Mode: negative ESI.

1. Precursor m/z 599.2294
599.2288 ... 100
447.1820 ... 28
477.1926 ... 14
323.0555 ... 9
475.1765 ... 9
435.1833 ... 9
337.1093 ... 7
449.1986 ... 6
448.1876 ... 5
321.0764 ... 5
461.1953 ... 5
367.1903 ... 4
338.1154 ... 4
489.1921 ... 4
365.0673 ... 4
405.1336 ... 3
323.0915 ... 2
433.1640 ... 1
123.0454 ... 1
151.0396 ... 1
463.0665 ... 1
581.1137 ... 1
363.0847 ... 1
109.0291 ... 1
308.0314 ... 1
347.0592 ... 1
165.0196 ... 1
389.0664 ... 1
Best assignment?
Best ion formula, uncertain: C35H35O9-. CE 27.5.

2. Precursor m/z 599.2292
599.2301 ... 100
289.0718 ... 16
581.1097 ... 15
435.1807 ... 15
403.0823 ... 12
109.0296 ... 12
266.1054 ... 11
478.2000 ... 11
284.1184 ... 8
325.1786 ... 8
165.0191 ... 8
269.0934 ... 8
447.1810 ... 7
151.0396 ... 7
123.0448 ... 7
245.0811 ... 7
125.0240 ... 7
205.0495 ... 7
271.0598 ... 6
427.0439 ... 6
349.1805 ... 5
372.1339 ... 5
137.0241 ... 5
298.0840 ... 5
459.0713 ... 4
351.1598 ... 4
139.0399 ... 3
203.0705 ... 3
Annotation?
Small ions: 165.0191 C8H5O4-, 139.0399 C7H7O3-, 137.0241 C7H5O3-, 123.0448 C7H7O2-, 109.0296 C6H5O2-. Formula: undetermined. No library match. CE 27.5.

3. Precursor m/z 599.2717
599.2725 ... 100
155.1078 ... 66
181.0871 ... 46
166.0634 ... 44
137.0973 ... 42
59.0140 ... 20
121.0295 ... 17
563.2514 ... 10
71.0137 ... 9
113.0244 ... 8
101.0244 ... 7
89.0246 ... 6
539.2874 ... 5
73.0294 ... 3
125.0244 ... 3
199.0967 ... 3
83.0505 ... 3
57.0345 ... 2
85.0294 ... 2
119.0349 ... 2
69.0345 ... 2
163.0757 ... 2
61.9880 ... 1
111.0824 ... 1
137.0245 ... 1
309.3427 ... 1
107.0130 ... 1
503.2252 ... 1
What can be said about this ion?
Mass differences fit 2 H2O to 563.2514. Ranked ion formulas (unconfirmed): C29H43O13- (97% of fragment height). Assuming C29H43O13-: assigned ions: 181.0871 C10H13O3-, 155.1078 C9H15O2-, 137.0973 C9H13O-, 59.0140 C2H3O2-. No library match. CE 27.5.

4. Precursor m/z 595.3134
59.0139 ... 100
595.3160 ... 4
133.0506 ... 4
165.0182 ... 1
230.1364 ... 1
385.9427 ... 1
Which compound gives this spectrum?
Small ions: 59.0139 C2H3O2-. Ranked ion formulas (unconfirmed): C32H43N4O7- (87% of fragment height). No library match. CE 27.5.

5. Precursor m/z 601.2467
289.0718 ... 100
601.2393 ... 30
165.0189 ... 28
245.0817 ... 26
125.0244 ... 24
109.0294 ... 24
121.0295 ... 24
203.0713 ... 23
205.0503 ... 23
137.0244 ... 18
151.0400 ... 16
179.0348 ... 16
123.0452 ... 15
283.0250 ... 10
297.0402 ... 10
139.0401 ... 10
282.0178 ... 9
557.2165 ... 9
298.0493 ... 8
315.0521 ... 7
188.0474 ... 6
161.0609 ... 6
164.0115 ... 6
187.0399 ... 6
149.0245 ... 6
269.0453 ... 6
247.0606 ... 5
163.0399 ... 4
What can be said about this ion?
Small ions: 139.0401 C7H7O3-, 125.0244 C6H5O3-, 123.0452 C7H7O2-, 109.0294 C6H5O2-. Formula: undetermined. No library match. CE 27.5.

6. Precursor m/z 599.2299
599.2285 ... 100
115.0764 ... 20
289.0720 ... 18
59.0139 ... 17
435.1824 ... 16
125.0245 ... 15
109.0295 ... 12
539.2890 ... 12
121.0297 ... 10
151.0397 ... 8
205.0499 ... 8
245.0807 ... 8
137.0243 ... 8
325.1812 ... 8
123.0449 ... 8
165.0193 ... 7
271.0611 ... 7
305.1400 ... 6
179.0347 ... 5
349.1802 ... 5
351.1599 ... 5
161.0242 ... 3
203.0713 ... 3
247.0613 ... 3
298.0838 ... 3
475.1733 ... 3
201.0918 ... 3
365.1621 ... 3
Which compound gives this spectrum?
Small ions: 151.0397 C8H7O3-, 125.0245 C6H5O3-, 115.0764 C6H11O2-, 109.0295 C6H5O2-, 59.0139 C2H3O2-. Ranked ion formulas (unconfirmed): C35H35O9- (85% of fragment height). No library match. CE 27.5.

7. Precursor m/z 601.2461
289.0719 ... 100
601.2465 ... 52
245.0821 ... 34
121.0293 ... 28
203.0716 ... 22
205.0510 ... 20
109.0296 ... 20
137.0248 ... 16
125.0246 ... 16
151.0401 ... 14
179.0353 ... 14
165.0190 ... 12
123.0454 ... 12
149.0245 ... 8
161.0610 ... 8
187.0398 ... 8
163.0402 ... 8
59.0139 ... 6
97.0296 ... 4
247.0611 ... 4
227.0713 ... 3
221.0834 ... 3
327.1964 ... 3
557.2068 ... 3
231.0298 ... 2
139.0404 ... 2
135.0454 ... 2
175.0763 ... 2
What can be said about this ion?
Small ions: 165.0190 C8H5O4-, 125.0246 C6H5O3-, 123.0454 C7H7O2-, 121.0293 C7H5O2-, 109.0296 C6H5O2-. Ranked ion formulas (unconfirmed): C35H37O9- (100% of fragment height). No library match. CE 27.5.

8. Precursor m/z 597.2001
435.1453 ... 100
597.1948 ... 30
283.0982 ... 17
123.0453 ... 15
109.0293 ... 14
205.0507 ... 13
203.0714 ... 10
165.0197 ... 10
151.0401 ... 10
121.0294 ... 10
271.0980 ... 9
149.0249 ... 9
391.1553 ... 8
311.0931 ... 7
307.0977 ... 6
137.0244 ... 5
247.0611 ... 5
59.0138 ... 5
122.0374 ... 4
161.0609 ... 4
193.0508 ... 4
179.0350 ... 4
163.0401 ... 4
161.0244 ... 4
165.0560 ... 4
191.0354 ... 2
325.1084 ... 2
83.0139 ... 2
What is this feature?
Small ions: 123.0453 C7H7O2-, 109.0293 C6H5O2-, 59.0138 C2H3O2-. Formula: undetermined. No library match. CE 27.5.

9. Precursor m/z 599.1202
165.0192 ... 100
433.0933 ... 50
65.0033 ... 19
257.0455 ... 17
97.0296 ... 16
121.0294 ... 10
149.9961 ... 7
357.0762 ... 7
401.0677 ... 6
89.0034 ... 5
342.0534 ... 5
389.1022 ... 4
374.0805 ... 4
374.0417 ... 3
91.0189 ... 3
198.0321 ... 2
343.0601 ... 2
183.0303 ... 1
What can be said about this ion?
Best ion formula, uncertain: C32H23O12-. CE 27.5.

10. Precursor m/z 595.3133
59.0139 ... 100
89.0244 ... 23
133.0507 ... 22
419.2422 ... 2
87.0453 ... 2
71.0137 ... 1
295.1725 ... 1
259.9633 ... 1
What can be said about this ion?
Main product ions: 89.0244 C3H5O3-, 59.0139 C2H3O2-. Best ion formula, uncertain: C31H47O11-. CE 27.5.

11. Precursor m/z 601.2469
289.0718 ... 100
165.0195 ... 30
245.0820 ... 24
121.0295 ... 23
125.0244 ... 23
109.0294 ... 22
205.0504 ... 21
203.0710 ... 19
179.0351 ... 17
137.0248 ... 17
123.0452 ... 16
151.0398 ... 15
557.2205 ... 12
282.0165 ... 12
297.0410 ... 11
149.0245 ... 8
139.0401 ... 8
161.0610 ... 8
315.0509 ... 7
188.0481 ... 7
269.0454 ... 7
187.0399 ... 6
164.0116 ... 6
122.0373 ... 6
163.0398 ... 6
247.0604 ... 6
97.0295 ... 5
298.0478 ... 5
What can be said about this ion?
Small ions: 151.0398 C8H7O3-, 139.0401 C7H7O3-, 125.0244 C6H5O3-, 123.0452 C7H7O2-, 109.0294 C6H5O2-. Formula: undetermined. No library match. CE 27.5.

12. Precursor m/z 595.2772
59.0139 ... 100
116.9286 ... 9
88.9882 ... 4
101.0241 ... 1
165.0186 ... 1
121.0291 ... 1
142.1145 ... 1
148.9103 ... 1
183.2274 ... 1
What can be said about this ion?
Small ions: 59.0139 C2H3O2-. Ranked ion formulas (unconfirmed): C30H43O12- (61% of fragment height); C31H39N4O8- (66% of fragment height). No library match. CE 27.5.

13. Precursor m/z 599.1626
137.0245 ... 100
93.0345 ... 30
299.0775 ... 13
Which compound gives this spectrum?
Ion formula C26H31O16-; adduct and structure open. CE 27.5.
Candidates for C13H16O8 [2M-H]-, with the chance of each: 24% Benzoic acid + 1O, O-Hex, O=C(O)c1ccccc1OC1OC(CO)C(O)C(O)C1O; 76% none of these

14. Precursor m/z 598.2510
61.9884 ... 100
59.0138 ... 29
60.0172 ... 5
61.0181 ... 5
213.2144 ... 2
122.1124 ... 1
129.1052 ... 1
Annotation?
Best ion formula, uncertain: C28H40NO13-. CE 27.5.

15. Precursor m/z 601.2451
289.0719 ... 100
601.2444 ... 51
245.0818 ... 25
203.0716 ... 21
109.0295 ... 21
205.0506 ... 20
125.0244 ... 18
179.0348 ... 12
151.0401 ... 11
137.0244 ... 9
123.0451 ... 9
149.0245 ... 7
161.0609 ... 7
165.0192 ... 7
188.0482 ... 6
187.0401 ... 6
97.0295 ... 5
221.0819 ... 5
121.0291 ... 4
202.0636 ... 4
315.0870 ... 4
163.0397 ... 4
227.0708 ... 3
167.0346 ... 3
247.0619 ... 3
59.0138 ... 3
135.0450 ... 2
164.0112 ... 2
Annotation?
Ranked ion formulas (unconfirmed): C35H37O9- (100% of fragment height). Top candidate: [M-H]- of C35H38O9. Assuming C35H37O9-: assigned ions: 289.0719 C15H13O6-, 245.0818 C14H13O4-, 203.0716 C12H11O3-. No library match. CE 27.5.

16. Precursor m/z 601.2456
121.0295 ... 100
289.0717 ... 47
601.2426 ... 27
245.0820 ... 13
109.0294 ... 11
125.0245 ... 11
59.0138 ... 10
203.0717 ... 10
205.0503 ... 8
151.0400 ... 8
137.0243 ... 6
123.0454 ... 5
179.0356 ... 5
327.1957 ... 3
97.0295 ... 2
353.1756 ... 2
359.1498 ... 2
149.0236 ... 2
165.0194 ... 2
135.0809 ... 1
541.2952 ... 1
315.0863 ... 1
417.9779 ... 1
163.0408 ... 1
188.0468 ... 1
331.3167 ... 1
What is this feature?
Small ions: 125.0245 C6H5O3-, 123.0454 C7H7O2-, 109.0294 C6H5O2-, 59.0138 C2H3O2-. Ranked ion formulas (unconfirmed): C35H37O9- (90% of fragment height). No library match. CE 27.5.

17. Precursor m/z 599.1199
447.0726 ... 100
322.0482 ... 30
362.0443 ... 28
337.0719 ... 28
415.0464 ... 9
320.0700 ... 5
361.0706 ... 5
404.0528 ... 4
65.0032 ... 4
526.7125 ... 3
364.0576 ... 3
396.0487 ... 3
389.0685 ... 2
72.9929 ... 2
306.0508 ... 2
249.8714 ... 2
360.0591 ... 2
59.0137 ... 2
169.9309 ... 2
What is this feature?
Best ion formula, uncertain: C32H23O12-. CE 27.5.

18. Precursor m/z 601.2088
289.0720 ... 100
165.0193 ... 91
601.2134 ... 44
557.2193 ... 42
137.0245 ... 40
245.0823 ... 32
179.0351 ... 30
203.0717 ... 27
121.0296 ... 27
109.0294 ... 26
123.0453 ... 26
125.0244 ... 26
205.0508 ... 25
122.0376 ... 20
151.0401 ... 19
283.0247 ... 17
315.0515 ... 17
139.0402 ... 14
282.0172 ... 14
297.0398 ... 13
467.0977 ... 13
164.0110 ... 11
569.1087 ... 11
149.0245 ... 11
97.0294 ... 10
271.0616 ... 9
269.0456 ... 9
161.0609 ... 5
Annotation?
Mass differences fit CO2 to 557.2193. Small ions: 139.0402 C7H7O3-, 125.0244 C6H5O3-, 123.0453 C7H7O2-, 109.0294 C6H5O2-, 97.0294 C5H5O2-. Ranked ion formulas (unconfirmed): C34H33O10- (100% of fragment height). Top candidate: [M-H]- of C34H34O10. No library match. CE 27.5.

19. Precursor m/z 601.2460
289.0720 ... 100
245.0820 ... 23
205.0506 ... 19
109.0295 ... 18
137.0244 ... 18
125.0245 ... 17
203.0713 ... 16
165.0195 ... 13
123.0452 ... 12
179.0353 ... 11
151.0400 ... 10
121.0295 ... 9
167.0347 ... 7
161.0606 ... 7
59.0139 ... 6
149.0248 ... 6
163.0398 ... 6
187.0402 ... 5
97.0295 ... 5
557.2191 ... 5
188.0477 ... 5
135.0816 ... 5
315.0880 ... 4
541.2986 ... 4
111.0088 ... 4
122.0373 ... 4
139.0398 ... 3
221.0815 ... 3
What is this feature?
Small ions: 125.0245 C6H5O3-, 123.0452 C7H7O2-, 109.0295 C6H5O2-, 97.0295 C5H5O2-, 59.0139 C2H3O2-. Ranked ion formulas (unconfirmed): C35H37O9- (100% of fragment height). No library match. CE 27.5.

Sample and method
Study organism: Taxus wallichiana var. chinensis
MS platform: Q Exactive
Project: Reference metabolome of Taxus wallichiana var. chinensis, several tissues, redundant spectra removed
